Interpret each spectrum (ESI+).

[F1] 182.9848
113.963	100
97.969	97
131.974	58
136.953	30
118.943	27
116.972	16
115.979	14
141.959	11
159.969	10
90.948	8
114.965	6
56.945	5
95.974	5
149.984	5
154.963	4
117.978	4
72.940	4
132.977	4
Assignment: Likely inorganic or metal-containing ion. Estimated probability 0.80. Elutes at 12.4 min.

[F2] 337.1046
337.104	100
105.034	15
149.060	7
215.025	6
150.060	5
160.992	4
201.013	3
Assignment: [M+Na]+ of C18H18O5; probably Diethylene glycol dibenzoate, O=C(OCCOCCOC(=O)c1ccccc1)c1ccccc1 or a near isomer. Likely class: Benzene and substituted derivatives. Estimated probability 0.82. Elutes at 12.5 min.
Ranked candidates for C18H18O5 [M+Na]+: Diethylene glycol dibenzoate, O=C(OCCOCCOC(=O)c1ccccc1)c1ccccc1: 44%; not listed: 56%

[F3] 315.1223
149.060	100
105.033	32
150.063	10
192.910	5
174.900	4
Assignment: Likely Diethylene glycol dibenzoate, O=C(OCCOCCOC(=O)c1ccccc1)c1ccccc1 (C18H18O5, [M+H]+). This scan alone may not settle the call. Estimated probability 0.84. Elutes at 12.4 min.
Ranked candidates for C18H18O5 [M+H]+: Diethylene glycol dibenzoate, O=C(OCCOCCOC(=O)c1ccccc1)c1ccccc1: 84%; not listed: 16%

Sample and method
Organism: Homo sapiens
Acquired on: maXis
Preparation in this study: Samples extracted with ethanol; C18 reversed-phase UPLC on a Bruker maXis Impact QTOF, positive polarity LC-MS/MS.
Method: C18 RP-UPLC maXis Impact positive mode
Material: feces
Clinical group: healthy late preterm infant
Tags: SEED, untargeted metabolomics, skin, fecal, oral
Accession: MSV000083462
